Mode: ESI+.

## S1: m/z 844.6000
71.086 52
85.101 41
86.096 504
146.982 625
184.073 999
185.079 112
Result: Not annotated. RT 0.5 min.

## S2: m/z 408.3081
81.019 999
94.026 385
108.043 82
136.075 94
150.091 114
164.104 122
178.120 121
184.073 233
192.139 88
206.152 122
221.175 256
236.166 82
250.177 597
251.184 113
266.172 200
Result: Ranked ion formulas (unconfirmed): C24H42NO4+ (93% of fragment height). If C24H42NO4+: fragment formulas: 266.172 C15H24NO3+, 250.177 C15H24NO2+, 236.166 C14H22NO2+, 221.175 C11H25O4+, 192.139 C12H18NO+, 150.091 C9H12NO+, 81.019 CH5O4+. RT 0.5 min.

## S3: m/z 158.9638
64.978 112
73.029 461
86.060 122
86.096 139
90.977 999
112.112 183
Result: No annotation. RT 0.5 min.

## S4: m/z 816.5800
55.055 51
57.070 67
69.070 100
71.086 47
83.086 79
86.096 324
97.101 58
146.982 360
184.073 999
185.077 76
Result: Unknown. RT 0.5 min.

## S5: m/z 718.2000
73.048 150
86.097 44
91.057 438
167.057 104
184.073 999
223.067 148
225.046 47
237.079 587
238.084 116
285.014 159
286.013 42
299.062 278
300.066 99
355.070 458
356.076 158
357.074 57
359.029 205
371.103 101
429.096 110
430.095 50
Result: Likely siloxane background ion. A better scan would help confirm this. (p = 0.73). RT 0.6 min.

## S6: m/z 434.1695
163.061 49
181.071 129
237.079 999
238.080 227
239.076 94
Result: Ranked ion formulas (unconfirmed): C24H24N3O5+ (95% of fragment height). RT 0.6 min.

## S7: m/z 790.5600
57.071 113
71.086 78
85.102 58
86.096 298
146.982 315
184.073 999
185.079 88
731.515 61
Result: Ion formula probably C44H82NNaO7P+. Likely class: Glycerophospholipids. (p = 0.56). RT 0.6 min.
Assigned peaks: 57.071 C4H9+ | 71.086 C5H11+ | 85.102 C6H13+ | 86.096 C5H12N+ | 146.982 C2H5NaO4P+

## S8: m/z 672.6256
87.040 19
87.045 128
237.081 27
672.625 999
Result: Tentatively the lipid Cer 42:1;O2 (C42H83NO3, [M+Na]+). Another ion of the same compound would help confirm this. (p = 0.55). RT 0.6 min.
Assigned peaks: 87.045 C4H7O2+ | 672.625 C42H83NNaO3+ (precursor)

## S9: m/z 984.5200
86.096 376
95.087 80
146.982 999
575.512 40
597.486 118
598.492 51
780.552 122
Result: Unassigned. RT 0.7 min.

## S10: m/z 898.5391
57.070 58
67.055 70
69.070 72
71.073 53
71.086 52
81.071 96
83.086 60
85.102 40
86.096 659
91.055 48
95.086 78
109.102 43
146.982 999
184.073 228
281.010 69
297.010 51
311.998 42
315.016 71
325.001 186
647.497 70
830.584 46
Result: No confident match or formula. RT 0.7 min.

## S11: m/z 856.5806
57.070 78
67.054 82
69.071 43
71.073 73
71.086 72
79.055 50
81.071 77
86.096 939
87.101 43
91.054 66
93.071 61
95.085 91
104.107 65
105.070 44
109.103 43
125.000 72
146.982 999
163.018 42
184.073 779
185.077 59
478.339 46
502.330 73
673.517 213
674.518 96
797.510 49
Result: Ion formula probably C48H84NNaO8P+. (p = 0.59). RT 0.7 min.
Assigned peaks: 57.070 C4H9+ | 67.054 C5H7+ | 69.071 C5H9+ | 71.086 C5H11+ | 79.055 C6H7+ | 81.071 C6H9+ | 86.096 C5H12N+ | 91.054 C7H7+ | 93.071 C7H9+ | 95.085 C7H11+ | 104.107 C5H14NO+ | 105.070 C8H9+ | 109.103 C8H13+ | 146.982 C2H5NaO4P+ | 797.510 C45H75NaO8P+ (loss of C3H9N)

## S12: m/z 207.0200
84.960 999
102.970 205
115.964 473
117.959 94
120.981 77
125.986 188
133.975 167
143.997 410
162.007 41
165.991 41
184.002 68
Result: Likely inorganic or metal-containing ion. (p = 0.80). RT 0.7 min.

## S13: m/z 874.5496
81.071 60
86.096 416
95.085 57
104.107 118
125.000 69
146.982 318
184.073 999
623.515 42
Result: Ion formula probably C47H82NNaO10P+. Another ion of the same compound would help confirm this. (p = 0.54). RT 0.7 min.
Assigned peaks: 81.071 C6H9+ | 86.096 C5H12N+ | 95.085 C7H11+ | 104.107 C5H14NO+ | 146.982 C2H5NaO4P+

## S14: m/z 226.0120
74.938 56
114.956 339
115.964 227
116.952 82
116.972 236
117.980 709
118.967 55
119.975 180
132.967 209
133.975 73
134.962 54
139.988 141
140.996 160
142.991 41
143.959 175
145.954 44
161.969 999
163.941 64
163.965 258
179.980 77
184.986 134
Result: Likely inorganic or metal-containing ion. (p = 0.80). RT 0.7 min.

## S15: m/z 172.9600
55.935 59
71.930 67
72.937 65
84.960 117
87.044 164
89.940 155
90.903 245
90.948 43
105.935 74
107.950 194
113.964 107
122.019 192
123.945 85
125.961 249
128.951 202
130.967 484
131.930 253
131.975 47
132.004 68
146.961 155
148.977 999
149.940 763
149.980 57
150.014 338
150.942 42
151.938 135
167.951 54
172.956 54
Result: Likely inorganic or metal-containing ion. (p = 0.80). RT 0.8 min.

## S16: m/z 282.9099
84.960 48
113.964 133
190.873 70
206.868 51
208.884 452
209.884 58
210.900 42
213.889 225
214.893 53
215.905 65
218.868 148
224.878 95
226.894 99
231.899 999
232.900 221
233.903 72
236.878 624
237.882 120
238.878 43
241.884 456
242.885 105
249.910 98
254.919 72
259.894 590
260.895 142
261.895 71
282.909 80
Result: Likely inorganic or metal-containing ion. (p = 0.80). RT 0.8 min.

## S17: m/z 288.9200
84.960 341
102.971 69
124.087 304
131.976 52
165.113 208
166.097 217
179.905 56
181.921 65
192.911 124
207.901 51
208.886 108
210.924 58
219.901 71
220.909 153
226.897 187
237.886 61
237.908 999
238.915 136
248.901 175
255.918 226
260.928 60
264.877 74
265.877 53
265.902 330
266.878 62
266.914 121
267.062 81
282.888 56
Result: Likely inorganic or metal-containing ion. (p = 0.80). RT 0.8 min.

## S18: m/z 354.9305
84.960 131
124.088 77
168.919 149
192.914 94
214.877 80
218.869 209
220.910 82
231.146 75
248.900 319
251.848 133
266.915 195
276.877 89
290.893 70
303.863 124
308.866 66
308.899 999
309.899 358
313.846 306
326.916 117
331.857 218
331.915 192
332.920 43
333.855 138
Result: Likely inorganic or metal-containing ion. (p = 0.80). RT 0.8 min.

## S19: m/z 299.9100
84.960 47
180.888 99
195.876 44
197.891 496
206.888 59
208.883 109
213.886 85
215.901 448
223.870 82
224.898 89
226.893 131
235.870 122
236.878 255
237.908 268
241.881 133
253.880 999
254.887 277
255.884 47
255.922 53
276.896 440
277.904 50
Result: Likely inorganic or metal-containing ion. (p = 0.80). RT 0.8 min.

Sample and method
MS platform: Q Exactive
Preparation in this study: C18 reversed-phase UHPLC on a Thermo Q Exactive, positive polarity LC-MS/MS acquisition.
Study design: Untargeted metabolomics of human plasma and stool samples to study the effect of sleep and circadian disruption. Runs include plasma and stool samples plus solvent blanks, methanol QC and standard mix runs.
Run type: pooled QC
Method: C18 RP-UHPLC, positive mode, Q Exactive
Dataset: ONR HumanStudy
